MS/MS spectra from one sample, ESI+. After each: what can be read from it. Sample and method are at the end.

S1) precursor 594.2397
126.022 | 27 C2H8NO3S+; 136.076 | 14 C8H10NO+; 164.070 | 13 C9H10NO2+;
180.102 | 16 C10H14NO2+; 211.123 | 15; 212.128 | 15 C11H18NO3+;
225.138 | 10; 270.135 | 10 C14H24NS2+; 271.142 | 13;
285.159 | 29; 286.163 | 29 C18H24NS+; 335.237 | 18 C24H31O+;
343.165 | 33; 344.171 | 100; 345.176 | 78 C13H29O10+;
460.251 | 15; 469.253 | 16; 478.262 | 29
Likely formula C26H43NO10S2 ([M+H]+, ion C26H44NO10S2+). (p = 0.72). RT 2.7 min.

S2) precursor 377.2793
55.054 | 13 C4H7+; 67.053 | 29 C5H7+; 69.069 | 14 C5H9+;
70.064 | 14 C4H8N+; 72.080 | 45; 79.053 | 27;
81.069 | 30; 91.053 | 19; 93.069 | 32;
95.084 | 22; 105.069 | 17; 107.085 | 23 C8H11+;
109.101 | 16 C8H13+; 119.086 | 14 C9H11+; 121.101 | 20 C9H13+;
342.242 | 19 C22H32NO2+; 359.269 | 100 C22H35N2O2+; 377.280 | 75 C22H37N2O3+ precursor
Ion formula C22H37N2O3+; adduct and structure open. A better scan would help confirm this. (p = 0.96). RT 2.7 min.

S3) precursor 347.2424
55.055 | 17 C4H7+; 67.054 | 36 C5H7+; 69.070 | 18 C5H9+;
79.054 | 22 C6H7+; 81.070 | 47 C6H9+; 91.054 | 22 C7H7+;
93.070 | 30 C7H9+; 95.086 | 39 C7H11+; 105.070 | 21 C8H9+;
107.086 | 21 C8H11+; 109.101 | 24 C8H13+; 119.086 | 17 C9H11+;
121.101 | 22 C9H13+; 133.101 | 18 C10H13+; 275.201 | 61 C18H27O2+;
283.108 | 14; 293.211 | 100 C18H29O3+; 311.224 | 17
Likely formula C18H34O6 ([M+H]+, ion C18H35O6+). Class: Fatty Acyls. (p = 0.95). RT 2.7 min.
Candidates for C18H34O6 [M+H]+, with the chance of each: Phloionic acid, O=C(O)CCCCCCCC(O)C(O)CCCCCCCC(=O)O, p=30% | none of these, p=70%

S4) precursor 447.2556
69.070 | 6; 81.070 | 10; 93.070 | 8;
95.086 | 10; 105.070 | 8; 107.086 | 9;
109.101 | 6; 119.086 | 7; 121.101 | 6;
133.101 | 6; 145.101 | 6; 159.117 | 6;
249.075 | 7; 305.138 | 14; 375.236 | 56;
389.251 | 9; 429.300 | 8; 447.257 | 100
By mass alone: 159.117 C12H15+, 145.101 C11H13+, 133.101 C10H13+, 121.101 C9H13+, 119.086 C9H11+, 109.101 C8H13+, 107.086 C8H11+, 105.070 C8H9+, 95.086 C7H11+, 93.070 C7H9+, 81.070 C6H9+, 69.070 C5H9+. No formula scored well. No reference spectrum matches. RT 2.7 min.

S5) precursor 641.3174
86.096 | 17 C5H12N+; 108.081 | 13 C7H10N+; 112.039 | 22 C5H6NO2+;
120.081 | 13 C8H10N+; 124.076 | 29 C7H10NO+; 138.091 | 13 C8H12NO+;
148.076 | 17 C9H10NO+; 150.092 | 14 C9H12NO+; 162.091 | 44 C10H12NO+;
166.086 | 28 C9H12NO2+; 180.102 | 100 C10H14NO2+; 206.081 | 24 C11H12NO3+;
216.102 | 22 C13H14NO2+; 301.155 | 18 C17H21N2O3+; 303.170 | 48 C17H23N2O3+;
308.113 | 25 C15H18NO6+; 398.207 | 18 C22H28N3O4+; 516.232 | 12 C26H34N3O8+
Best ion formula, uncertain: C33H45N4O9+. This ion alone may not settle the call. (p = 0.89). RT 2.7 min.

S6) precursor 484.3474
57.034 | 3; 59.049 | 100 C3H7O+; 60.053 | 3;
81.070 | 3; 103.075 | 14 C5H11O2+; 117.091 | 8 C6H13O2+;
126.022 | 2; 131.070 | 100 C6H11O3+; 132.073 | 2;
175.133 | 4; 189.112 | 7 C9H17O4+; 197.080 | 2;
247.154 | 3; 359.160 | 8; 439.289 | 8 C21H43O9+
Best ion formula, uncertain: C23H50NO9+. (p = 0.69). RT 2.7 min.

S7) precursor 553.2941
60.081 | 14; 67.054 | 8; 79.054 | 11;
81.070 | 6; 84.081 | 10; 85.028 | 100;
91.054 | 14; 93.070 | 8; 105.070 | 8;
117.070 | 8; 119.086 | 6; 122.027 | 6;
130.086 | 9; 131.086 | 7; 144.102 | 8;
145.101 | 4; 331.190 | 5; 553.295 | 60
Ranked ion formulas (unconfirmed): C28H45N2O7S+, score 0.64. Assuming C28H45N2O7S+: fragment formulas: 331.190 C20H27O4+, 145.101 C11H13+, 144.102 C7H14NO2+, 131.086 C10H11+, 130.086 C6H12NO2+, 122.027 C3H8NO2S+, 119.086 C9H11+, 117.070 C9H9+, 105.070 C8H9+, 93.070 C7H9+, 91.054 C7H7+, 85.028 C4H5O2+, 84.081 C5H10N+, 81.070 C6H9+, 79.054 C6H7+, 67.054 C5H7+, 60.081 C3H10N+. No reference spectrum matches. RT 2.7 min.

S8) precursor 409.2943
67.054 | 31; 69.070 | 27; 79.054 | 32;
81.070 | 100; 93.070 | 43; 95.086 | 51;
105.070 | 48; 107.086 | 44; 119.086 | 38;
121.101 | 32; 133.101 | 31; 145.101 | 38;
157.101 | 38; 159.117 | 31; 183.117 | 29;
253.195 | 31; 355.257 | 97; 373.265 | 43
By mass alone: 159.117 C12H15+, 157.101 C12H13+, 145.101 C11H13+, 133.101 C10H13+, 121.101 C9H13+, 119.086 C9H11+, 107.086 C8H11+, 105.070 C8H9+, 95.086 C7H11+, 93.070 C7H9+, 81.070 C6H9+, 79.054 C6H7+, 69.070 C5H9+, 67.054 C5H7+. No formula scored well. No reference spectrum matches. RT 2.7 min.

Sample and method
Sample origin: Mus musculus
Mass spectrometer: Q Exactive
Study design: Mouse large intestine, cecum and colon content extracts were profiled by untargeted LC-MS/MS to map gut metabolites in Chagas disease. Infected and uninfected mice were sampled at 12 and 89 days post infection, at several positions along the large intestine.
Time: 12 days post infection
Method: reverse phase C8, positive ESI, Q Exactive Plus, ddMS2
Treatment: Trypanosoma cruzi infection
Material: colon contents
Data set: Mice GIMap Large-Intestine Positive
Repository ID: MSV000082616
